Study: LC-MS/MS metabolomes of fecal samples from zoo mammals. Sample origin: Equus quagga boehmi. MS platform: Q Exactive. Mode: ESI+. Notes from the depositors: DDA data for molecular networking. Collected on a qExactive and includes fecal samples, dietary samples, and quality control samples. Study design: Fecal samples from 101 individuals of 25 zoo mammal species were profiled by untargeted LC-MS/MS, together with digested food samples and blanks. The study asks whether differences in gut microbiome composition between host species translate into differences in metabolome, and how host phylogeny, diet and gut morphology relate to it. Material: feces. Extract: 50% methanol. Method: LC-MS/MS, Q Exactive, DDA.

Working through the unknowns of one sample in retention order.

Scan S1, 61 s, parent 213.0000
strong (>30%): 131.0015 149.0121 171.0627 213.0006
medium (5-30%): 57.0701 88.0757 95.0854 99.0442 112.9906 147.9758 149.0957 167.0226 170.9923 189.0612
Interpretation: Unassigned.

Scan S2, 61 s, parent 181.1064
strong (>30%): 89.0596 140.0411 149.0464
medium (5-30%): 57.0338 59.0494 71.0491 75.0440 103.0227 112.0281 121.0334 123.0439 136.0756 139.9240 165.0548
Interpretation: Ion formula probably C7H17O5+. A better scan would help confirm this. Much of the strong signal is not assigned to this ion.

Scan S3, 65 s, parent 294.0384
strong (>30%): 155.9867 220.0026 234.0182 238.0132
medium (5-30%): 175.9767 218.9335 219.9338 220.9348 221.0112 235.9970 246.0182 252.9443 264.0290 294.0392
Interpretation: Mass differences fit CH2O to 264.0290, C2H4O2 to 234.0182.

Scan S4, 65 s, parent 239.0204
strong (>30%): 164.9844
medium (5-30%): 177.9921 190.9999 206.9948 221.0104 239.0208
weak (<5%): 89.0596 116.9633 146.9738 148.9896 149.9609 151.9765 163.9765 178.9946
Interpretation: Reads as iron adduct ion (FeC6H15O6+). Confidence 0.93.

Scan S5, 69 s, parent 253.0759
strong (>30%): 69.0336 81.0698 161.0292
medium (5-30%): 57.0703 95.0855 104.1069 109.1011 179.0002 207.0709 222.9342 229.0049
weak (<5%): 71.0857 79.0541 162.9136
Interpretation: Low-mass fragments fit 109.1011 C8H13+, 95.0855 C7H11+, 81.0698 C6H9+, 69.0336 C4H5O+, 57.0703 C4H9+.

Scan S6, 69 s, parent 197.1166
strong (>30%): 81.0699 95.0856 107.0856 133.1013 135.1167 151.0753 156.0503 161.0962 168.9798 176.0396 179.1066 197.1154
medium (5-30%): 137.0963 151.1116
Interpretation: Mass differences fit H2O to 179.1066, 2 H2O to 161.0962, C2H6O to 151.0753, CH2O2 + H2O to 133.1013. Low-mass fragments fit 151.1116 C10H15O+, 137.0963 C9H13O+, 135.1167 C10H15+, 133.1013 C10H13+, 107.0856 C8H11+, 95.0856 C7H11+, 81.0699 C6H9+.

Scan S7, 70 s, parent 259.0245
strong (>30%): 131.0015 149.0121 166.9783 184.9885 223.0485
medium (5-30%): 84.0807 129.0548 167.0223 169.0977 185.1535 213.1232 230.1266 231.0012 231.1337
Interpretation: Likely metal adduct ion. Confidence 0.63.

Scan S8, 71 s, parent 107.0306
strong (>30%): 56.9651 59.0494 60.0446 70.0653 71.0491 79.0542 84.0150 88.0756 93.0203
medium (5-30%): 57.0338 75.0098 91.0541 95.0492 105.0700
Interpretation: Not annotated.

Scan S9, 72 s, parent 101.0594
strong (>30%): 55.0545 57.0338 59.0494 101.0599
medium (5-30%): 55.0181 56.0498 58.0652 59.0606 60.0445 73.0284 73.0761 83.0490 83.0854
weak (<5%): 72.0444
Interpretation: Likely formula C5H8O2 ([M+H]+, ion C5H9O2+). Confidence 0.84.
Possible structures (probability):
  7% 3-Hydroxy-2-methyl-[S-(R,R)]-butanoic acid, CC(O)C(C)C(=O)O as [M+H-H2O]+
  5% 5-valerolactone, O=C1CCCCO1 as [M+H]+
  4% CCC(=O)C(C)=O as [M+H]+
  3% Coffee furanone, CC1OCCC1=O as [M+H]+
  81% something else
Annotated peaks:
  101.0599: C5H9O2+ precursor
  83.0490: C5H7O+ (loss of H2O)
  73.0284: C3H5O2+ (loss of C2H4)
  59.0494: C3H7O+ (loss of C2H2O)
  57.0338: C3H5O+ (loss of C2H4O)
  55.0545: C4H7+ (loss of CH2O2)
  55.0181: C3H3O+ (loss of C2H6O)

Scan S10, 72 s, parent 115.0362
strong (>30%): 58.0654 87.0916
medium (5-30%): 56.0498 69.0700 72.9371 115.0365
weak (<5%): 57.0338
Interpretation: No annotation.

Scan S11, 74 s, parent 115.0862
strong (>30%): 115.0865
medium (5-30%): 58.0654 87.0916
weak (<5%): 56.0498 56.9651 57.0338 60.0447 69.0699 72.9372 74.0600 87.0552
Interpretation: [M+H]+ of C5H10N2O; best candidate, uncertain: 1,3-Dimethyl-2-imidazolidinone, CN1CCN(C)C1=O. Confidence 0.67.
Possible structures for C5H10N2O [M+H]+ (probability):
  67% 1,3-Dimethyl-2-imidazolidinone, CN1CCN(C)C1=O
  7% 1-methylpiperazin-2-one, CN1CCNCC1=O
  26% something else
Annotated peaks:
  115.0865: C5H11N2O+ precursor
  87.0916: C4H11N2+ (loss of CO)
  87.0552: C3H7N2O+ (loss of C2H4)
  74.0600: C3H8NO+ (loss of C2H3N)
  60.0447: C2H6NO+ (loss of C3H5N)
  58.0654: C3H8N+ (loss of C2H3NO)
  57.0338: C3H5O+ (loss of C2H6N2)
  56.0498: C3H6N+ (loss of C2H5NO)

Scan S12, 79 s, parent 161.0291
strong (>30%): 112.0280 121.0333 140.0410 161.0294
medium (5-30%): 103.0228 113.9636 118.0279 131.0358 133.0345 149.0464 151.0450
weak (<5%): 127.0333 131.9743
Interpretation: Reads as magnesium adduct ion (MgC5H8NO2Na+). Confidence 0.67.

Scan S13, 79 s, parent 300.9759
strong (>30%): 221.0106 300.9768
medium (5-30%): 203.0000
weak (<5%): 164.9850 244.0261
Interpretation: Mass differences fit HPO3 to 221.0106, H3PO4 to 203.0000.

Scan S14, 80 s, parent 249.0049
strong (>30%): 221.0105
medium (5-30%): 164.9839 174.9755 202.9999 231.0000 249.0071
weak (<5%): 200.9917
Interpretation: Candidate ion formulas, none certain: C11H6ClN2O3+ 0.14. Mass differences fit CO to 221.0105, CH2O2 to 202.9999.

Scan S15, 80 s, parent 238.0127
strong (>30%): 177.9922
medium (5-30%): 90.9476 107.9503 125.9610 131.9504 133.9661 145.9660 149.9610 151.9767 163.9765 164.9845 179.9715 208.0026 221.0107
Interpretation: Likely inorganic or metal-containing ion. Confidence 0.80.

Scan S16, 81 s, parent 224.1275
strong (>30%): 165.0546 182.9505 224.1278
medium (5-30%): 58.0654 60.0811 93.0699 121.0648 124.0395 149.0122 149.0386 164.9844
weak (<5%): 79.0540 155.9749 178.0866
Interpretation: Ion formula C12H18NO3+; adduct and structure open. A better scan would help confirm this. Confidence 0.98.
Possible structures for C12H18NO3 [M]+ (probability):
  9% tyrosine betaine, C[N+](C)(C)C(Cc1ccc(O)cc1)C(=O)O
  4% C[N+](C)(C)CC(OC(=O)O)c1ccccc1 (in silico)
  87% something else
Annotated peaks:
  224.1278: C12H18NO3+ precursor
  178.0866: C10H12NO2+ (loss of C2H6O)
  165.0546: C9H9O3+ (loss of C3H9N)
  124.0395: C6H6NO2+
  121.0648: C8H9O+
  93.0699: C7H9+
  79.0540: C6H7+
  60.0811: C3H10N+
  58.0654: C3H8N+

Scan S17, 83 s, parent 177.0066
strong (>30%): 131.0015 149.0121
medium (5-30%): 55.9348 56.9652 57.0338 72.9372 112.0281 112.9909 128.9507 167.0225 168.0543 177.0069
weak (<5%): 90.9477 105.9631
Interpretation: Likely metal adduct ion. Confidence 0.84.

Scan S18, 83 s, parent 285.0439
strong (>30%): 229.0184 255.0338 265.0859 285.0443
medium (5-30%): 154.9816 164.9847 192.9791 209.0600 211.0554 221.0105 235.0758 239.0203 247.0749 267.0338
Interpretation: Mass differences fit CH2O to 255.0338.

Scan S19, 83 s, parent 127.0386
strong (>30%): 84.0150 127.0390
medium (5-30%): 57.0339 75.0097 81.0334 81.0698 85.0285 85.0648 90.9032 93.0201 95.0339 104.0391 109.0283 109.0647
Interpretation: Ion formula C6H7O3+; adduct and structure open.

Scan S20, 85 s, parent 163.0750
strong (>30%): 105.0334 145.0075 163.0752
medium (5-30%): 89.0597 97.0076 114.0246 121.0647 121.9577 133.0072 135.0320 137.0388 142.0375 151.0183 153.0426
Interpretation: Ion formula probably C10H11O2+. Confidence 0.86.
Possible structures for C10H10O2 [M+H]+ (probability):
  25% Benzoylacetone, CC(=O)CC(=O)c1ccccc1
  10% Allyl benzoate, C=CCOC(=O)c1ccccc1
  9% 3-methyl-2,4-benzodioxepine, CC1OC=c2ccccc2=CO1
  56% something else
Annotated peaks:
  163.0752: C10H11O2+ precursor
  121.0647: C8H9O+ (loss of C2H2O)
  105.0334: C7H5O+ (loss of C3H6O)

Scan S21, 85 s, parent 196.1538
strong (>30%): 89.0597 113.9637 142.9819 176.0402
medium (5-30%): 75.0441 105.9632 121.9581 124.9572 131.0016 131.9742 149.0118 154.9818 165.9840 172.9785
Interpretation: Ion formula probably C8H22NO4+. This spectrum alone may not be enough to confirm it. Much of the strong signal is not assigned to this ion.

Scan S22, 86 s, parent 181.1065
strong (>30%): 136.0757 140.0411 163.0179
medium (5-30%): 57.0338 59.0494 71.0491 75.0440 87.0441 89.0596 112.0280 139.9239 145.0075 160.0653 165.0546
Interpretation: Likely formula C7H16O5 ([M+H]+, ion C7H17O5+). Much of the strong signal is not assigned to this ion.

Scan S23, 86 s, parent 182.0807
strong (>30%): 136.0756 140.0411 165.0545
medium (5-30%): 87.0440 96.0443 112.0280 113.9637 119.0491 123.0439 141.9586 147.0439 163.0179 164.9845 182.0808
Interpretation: Mass differences fit NH3 to 165.0545, H2O + NH3 to 147.0439, CH2O2 to 136.0756. Low-mass fragments fit 136.0756 C8H10NO+, 123.0439 C7H7O2+, 96.0443 C5H6NO+, 87.0440 C4H7O2+.

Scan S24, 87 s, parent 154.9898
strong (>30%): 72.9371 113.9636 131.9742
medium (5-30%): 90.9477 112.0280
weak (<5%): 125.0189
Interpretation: Likely inorganic or metal-containing ion. Confidence 0.80.

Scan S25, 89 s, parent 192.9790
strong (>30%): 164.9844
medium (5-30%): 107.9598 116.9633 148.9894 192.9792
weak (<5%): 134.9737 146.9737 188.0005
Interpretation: Likely inorganic or metal-containing ion. Confidence 0.80.

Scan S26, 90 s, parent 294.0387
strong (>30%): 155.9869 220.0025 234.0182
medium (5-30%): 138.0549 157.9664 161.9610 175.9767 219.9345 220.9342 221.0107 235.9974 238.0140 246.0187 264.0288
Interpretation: Reads as iron adduct ion (FeC9H18O7+). A better scan would help confirm this. Confidence 0.81.

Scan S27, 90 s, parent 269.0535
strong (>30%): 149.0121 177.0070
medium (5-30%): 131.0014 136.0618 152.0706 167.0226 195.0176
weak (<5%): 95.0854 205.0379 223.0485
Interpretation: Likely metal adduct ion. Confidence 0.77.

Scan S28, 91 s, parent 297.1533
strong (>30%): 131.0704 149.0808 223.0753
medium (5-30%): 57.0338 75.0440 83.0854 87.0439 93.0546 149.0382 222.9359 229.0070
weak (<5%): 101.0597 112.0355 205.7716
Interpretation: Ion formula probably C12H25O8+. Confidence 0.85.
Annotated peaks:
  149.0808: C6H13O4+
  131.0704: C6H11O3+
  101.0597: C5H9O2+
  93.0546: C3H9O3+
  87.0439: C4H7O2+
  83.0854: C6H11+
  75.0440: C3H7O2+
  57.0338: C3H5O+

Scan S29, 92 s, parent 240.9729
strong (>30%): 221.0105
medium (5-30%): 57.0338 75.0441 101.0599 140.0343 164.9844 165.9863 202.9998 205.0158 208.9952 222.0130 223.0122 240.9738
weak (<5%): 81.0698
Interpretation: Low-mass fragments fit 57.0338 C3H5O+.
